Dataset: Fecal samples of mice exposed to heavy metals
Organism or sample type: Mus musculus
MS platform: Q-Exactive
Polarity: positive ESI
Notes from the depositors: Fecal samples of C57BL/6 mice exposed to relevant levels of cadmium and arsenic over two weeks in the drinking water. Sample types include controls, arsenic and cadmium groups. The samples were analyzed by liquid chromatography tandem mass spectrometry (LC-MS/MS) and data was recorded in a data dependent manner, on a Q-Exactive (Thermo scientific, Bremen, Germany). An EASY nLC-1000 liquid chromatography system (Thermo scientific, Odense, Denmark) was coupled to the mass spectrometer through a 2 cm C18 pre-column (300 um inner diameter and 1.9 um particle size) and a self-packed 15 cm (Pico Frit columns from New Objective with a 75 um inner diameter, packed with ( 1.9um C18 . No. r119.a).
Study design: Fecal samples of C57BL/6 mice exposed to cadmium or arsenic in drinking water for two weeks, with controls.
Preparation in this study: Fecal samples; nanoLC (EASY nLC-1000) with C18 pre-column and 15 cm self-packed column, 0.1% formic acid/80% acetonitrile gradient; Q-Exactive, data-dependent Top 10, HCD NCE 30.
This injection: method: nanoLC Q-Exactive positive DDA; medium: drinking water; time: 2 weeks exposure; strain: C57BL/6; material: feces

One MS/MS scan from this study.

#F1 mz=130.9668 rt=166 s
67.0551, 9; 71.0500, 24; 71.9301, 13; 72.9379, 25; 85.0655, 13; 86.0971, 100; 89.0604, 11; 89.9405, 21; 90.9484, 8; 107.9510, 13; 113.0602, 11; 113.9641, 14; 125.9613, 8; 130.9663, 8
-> No confident match or formula.
